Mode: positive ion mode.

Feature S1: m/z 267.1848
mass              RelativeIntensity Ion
57.079            98
85.063            56
85.101            130               C6H13+ (C12H10N2 lost)
89.058            74
93.070            98                C7H9+ (C11H14N2 lost)
97.102            67                C7H13+ (C11H10N2 lost)
100.074           68
119.073           59
129.052           82
130.070           135
140.047           133
166.063           147               C12H8N+ (C6H15N lost)
167.071           197
169.088           91
181.076           164               C12H9N2+ (C6H14 lost)
182.086           145
182.985           59
183.091           999               C12H11N2+ (C6H12 lost)
184.093           186
185.105           58                C12H13N2+ (C6H10 lost)
209.111           80
267.186           577               C18H23N2+ (precursor)
Assignment: C18H23N2+; most likely C18H22N2 as [M+H]+. No structure assigned. Observed at 281 s.

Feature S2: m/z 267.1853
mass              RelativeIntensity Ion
57.069            91                C4H9+
58.085            64
85.102            83                C6H13+ (C12H10N2 lost)
90.973            61
111.116           50                C8H15+ (C10H8N2 lost)
115.055           65
117.057           114
118.065           78                C8H8N+ (C10H15N lost)
119.068           53
143.072           108
154.066           64                C11H8N+ (C7H15N lost)
155.080           53
166.065           417               C12H8N+ (C6H15N lost)
167.072           209
168.076           87
182.084           182
183.091           999               C12H11N2+ (C6H12 lost)
183.142           59
184.097           220
209.109           55
211.123           164               C14H15N2+ (C4H8 lost)
267.185           749               C18H23N2+ (precursor)
Assignment: C18H23N2+; most likely C18H22N2 as [M+H]+. No structure assigned. Observed at 292 s.
Structure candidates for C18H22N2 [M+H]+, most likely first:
  CC(C)CC(C)N=C1C=CC(=Nc2ccccc2)C=C1 (0.15)
  CC(N=C1C=CC(=Nc2ccccc2)C=C1)C(C)(C)C (in silico) (0.05)
  CC(N=C1C=CC(=C2C=CC(=N)C=C2)C=C1)C(C)(C)C (in silico) (0.05)
  none of these (0.75)

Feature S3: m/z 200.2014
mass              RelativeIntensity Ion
46.027            84
55.016            48                C3H3O+ (C9H23N lost)
55.055            92                C4H7+ (C8H19NO lost)
57.070            698               C4H9+ (C8H17NO lost)
58.068            83
69.034            84                C4H5O+ (C8H21N lost)
71.051            73
71.085            106               C5H11+ (C7H15NO lost)
72.085            59
74.059            163               C3H8NO+ (C9H18 lost)
83.084            47                C6H11+ (C6H15NO lost)
88.077            287               C4H10NO+ (C8H16 lost)
102.092           227               C5H12NO+ (C7H14 lost)
114.089           60
116.107           121               C6H14NO+ (C6H12 lost)
130.122           107               C7H16NO+ (C5H10 lost)
144.138           83                C8H18NO+ (C4H8 lost)
153.148           62
159.971           59
183.114           48
186.794           48
200.201           999               C12H26NO+ (precursor)
Assignment: [M+H]+ of C12H25NO; probably Dodecanamide, CCCCCCCCCCCC(N)=O or a near isomer. Observed at 373 s.
Structure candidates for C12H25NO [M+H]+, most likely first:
  Dodecanamide, CCCCCCCCCCCC(N)=O (0.73)
  none of these (0.27)

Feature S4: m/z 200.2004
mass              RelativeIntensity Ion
45.034            67                C2H5O+ (C10H21N lost)
53.041            64
55.019            40                C3H3O+ (C9H23N lost)
55.061            54
57.070            457               C4H9+ (C8H17NO lost)
69.076            40
71.050            62                C4H7O+ (C8H19N lost)
71.085            323               C5H11+ (C7H15NO lost)
74.059            130               C3H8NO+ (C9H18 lost)
88.076            520               C4H10NO+ (C8H16 lost)
93.070            43                C7H9+ (C5H17NO lost)
95.085            67                C7H11+ (C5H15NO lost)
100.027           41
101.079           45
102.091           212               C5H12NO+ (C7H14 lost)
103.095           49
109.104           54
112.907           44
116.106           60                C6H14NO+ (C6H12 lost)
116.986           42
135.117           51
200.201           999               C12H26NO+ (precursor)
Assignment: [M+H]+ of C12H25NO; probably Dodecanamide, CCCCCCCCCCCC(N)=O or a near isomer. Likely class: Fatty Acyls. Observed at 374 s.
Structure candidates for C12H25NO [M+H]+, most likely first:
  Dodecanamide, CCCCCCCCCCCC(N)=O (0.72)
  none of these (0.28)

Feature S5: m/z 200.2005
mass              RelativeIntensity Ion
45.034            71                C2H5O+ (C10H21N lost)
55.025            66
55.053            85                C4H7+ (C8H19NO lost)
55.068            52
57.069            708               C4H9+ (C8H17NO lost)
58.074            49
69.069            43                C5H9+ (C7H17NO lost)
71.085            56                C5H11+ (C7H15NO lost)
72.079            48
74.061            223               C3H8NO+ (C9H18 lost)
83.085            44                C6H11+ (C6H15NO lost)
85.066            52                C5H9O+ (C7H17N lost)
85.101            54                C6H13+ (C6H13NO lost)
88.076            557               C4H10NO+ (C8H16 lost)
95.087            127               C7H11+ (C5H15NO lost)
100.074           83                C5H10NO+ (C7H16 lost)
102.091           360               C5H12NO+ (C7H14 lost)
102.111           50
116.107           227               C6H14NO+ (C6H12 lost)
125.093           90
130.120           69
200.200           999               C12H26NO+ (precursor)
Assignment: [M+H]+ of C12H25NO; probably Dodecanamide, CCCCCCCCCCCC(N)=O or a near isomer. Likely class: Fatty Acyls. Observed at 374 s.
Structure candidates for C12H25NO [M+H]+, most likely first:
  Dodecanamide, CCCCCCCCCCCC(N)=O (0.74)
  none of these (0.26)

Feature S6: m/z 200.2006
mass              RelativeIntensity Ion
55.053            75                C4H7+ (C8H19NO lost)
57.070            578               C4H9+ (C8H17NO lost)
58.065            35                C3H8N+ (C9H18O lost)
59.036            27
68.061            29
69.069            136               C5H9+ (C7H17NO lost)
71.049            59                C4H7O+ (C8H19N lost)
71.085            74                C5H11+ (C7H15NO lost)
72.043            39                C3H6NO+ (C9H20 lost)
73.051            30
74.060            179               C3H8NO+ (C9H18 lost)
81.069            35                C6H9+ (C6H17NO lost)
81.081            30
83.084            45                C6H11+ (C6H15NO lost)
88.076            487               C4H10NO+ (C8H16 lost)
100.076           28                C5H10NO+ (C7H16 lost)
102.091           507               C5H12NO+ (C7H14 lost)
114.094           33
116.107           176               C6H14NO+ (C6H12 lost)
117.113           42
130.120           44
200.200           999               C12H26NO+ (precursor)
Assignment: [M+H]+ of C12H25NO; probably Dodecanamide, CCCCCCCCCCCC(N)=O or a near isomer. Likely class: Fatty Acyls. Observed at 376 s.
Structure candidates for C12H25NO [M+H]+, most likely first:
  Dodecanamide, CCCCCCCCCCCC(N)=O (0.74)
  none of these (0.26)

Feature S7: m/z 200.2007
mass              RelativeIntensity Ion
55.020            23
55.054            90                C4H7+ (C8H19NO lost)
57.070            427               C4H9+ (C8H17NO lost)
60.041            21
67.054            28                C5H7+ (C7H19NO lost)
69.069            40                C5H9+ (C7H17NO lost)
71.047            35
71.086            105               C5H11+ (C7H15NO lost)
74.060            141               C3H8NO+ (C9H18 lost)
83.086            23                C6H11+ (C6H15NO lost)
86.059            27                C4H8NO+ (C8H18 lost)
88.075            266               C4H10NO+ (C8H16 lost)
89.080            22
97.100            25                C7H13+ (C5H13NO lost)
97.126            20
102.091           336               C5H12NO+ (C7H14 lost)
109.099           25                C8H13+ (C4H13NO lost)
116.107           86                C6H14NO+ (C6H12 lost)
130.123           38                C7H16NO+ (C5H10 lost)
144.137           27                C8H18NO+ (C4H8 lost)
167.067           19
200.201           999               C12H26NO+ (precursor)
Assignment: [M+H]+ of C12H25NO; probably Dodecanamide, CCCCCCCCCCCC(N)=O or a near isomer. Likely class: Fatty Acyls. Observed at 377 s.
Structure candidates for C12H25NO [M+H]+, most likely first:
  Dodecanamide, CCCCCCCCCCCC(N)=O (0.74)
  none of these (0.26)

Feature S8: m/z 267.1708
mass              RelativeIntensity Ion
57.071            55                C4H9+
69.068            22
80.973            109               H2O3P+ (C12H26O lost)
97.064            20
98.983            999               H4O4P+ (C12H24 lost)
99.988            24
116.994           124
123.081           32
177.054           23
Assignment: Tentatively Tributyl phosphate, CCCCOP(=O)(OCCCC)OCCCC or a related isomer (C12H27O4P, [M+H]+). Likely class: Organic phosphoric acids and derivatives. Observed at 384 s.
Structure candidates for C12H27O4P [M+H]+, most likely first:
  Tributyl phosphate, CCCCOP(=O)(OCCCC)OCCCC (0.45)
  Triisobutyl phosphate, CC(C)COP(=O)(OCC(C)C)OCC(C)C (0.13)
  none of these (0.42)

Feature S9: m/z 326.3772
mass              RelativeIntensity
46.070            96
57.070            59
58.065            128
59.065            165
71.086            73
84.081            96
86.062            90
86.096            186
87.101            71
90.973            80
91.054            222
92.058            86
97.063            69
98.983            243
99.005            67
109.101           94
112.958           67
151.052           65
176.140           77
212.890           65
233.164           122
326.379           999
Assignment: Ion formula C22H48N+; adduct and structure open. This scan alone may not settle the call. Observed at 385 s.

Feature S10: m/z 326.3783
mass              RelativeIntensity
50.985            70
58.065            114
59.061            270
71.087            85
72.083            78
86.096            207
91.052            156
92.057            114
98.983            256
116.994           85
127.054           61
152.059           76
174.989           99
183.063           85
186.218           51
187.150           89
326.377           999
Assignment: Ion formula C22H48N+; adduct and structure open. This scan alone may not settle the call. Observed at 386 s.

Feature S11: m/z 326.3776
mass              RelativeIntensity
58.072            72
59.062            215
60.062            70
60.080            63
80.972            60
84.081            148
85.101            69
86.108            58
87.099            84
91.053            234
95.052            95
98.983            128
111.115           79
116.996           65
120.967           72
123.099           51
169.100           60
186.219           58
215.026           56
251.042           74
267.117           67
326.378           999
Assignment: Best ion formula, uncertain: C22H48N+. Observed at 386 s.

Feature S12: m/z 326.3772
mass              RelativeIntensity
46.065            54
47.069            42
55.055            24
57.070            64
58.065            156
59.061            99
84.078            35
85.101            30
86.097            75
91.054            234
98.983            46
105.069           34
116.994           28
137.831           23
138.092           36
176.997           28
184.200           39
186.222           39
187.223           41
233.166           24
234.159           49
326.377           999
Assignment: Ion formula C22H48N+; adduct and structure open. Observed at 387 s.

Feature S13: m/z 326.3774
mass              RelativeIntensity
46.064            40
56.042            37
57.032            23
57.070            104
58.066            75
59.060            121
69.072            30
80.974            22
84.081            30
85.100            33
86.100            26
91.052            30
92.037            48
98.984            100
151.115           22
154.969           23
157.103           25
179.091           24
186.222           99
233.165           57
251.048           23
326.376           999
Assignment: Best ion formula, uncertain: C22H48N+. Observed at 388 s.

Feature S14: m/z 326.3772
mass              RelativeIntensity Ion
46.065            49                C2H8N+
55.054            23                C4H7+
57.069            149               C4H9+
58.066            81                C3H8N+
71.081            17
73.030            20
77.014            34
78.041            19
84.079            51
86.097            100               C5H12N+
91.054            65
98.983            145
112.076           21
144.102           20
156.176           18
158.963           29
174.994           21
184.000           28
184.205           44                C12H26N+ (C10H22 lost)
186.219           109               C12H28N+ (C10H20 lost)
233.160           32
326.377           999               C22H48N+ (precursor)
Assignment: Best ion formula, uncertain: C22H48N+. Observed at 388 s.

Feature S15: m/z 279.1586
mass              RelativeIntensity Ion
57.070            669               C4H9+
67.056            128
71.083            67
78.042            39
79.051            49
86.095            51
121.040           170
122.035           76
123.081           51                C8H11O+ (C8H12O3 lost)
127.070           66
129.068           69
135.117           45                C10H15+ (C6H8O4 lost)
145.078           81
149.023           999               C8H5O3+ (C8H18O lost)
150.027           118
151.025           42
164.981           42
167.037           40
171.031           66
175.111           49                C12H15O+ (C4H8O3 lost)
219.054           52
Assignment: C16H23O4+; most likely C16H22O4 as [M+H]+. No structure assigned. Likely class: Benzene and substituted derivatives. This scan alone may not settle the call. Observed at 391 s.
Structure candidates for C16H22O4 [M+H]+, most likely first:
  Diisobutyl phthalate, CC(C)COC(=O)c1ccccc1C(=O)OCC(C)C (0.12)
  Dibutyl phthalate, CCCCOC(=O)c1ccccc1C(=O)OCCCC (0.04)
  Butyl isobutyl phthalate, CCCCOC(=O)c1ccccc1C(=O)OCC(C)C (0.03)
  none of these (0.81)

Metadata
Organism or sample type: Nepenthes x ventrata
Mass spectrometer: Bruker Daltonics maXis series
Preparation in this study: Tissue powder extracted with MeOH:ammonium acetate buffer (polar) or MTBE:MeOH:water (lipid); UPLC-ESI-qTOF (Bruker maXis), positive mode, data-dependent MS/MS; polar extracts injected concentrated and 1:10 diluted.
Method: diluted 1:10 injection, positive mode
Material: pitcher tissue
Treatment: fed Drosophila melanogaster
Extract: non-polar (MTBE)
Time: 72 h
Project: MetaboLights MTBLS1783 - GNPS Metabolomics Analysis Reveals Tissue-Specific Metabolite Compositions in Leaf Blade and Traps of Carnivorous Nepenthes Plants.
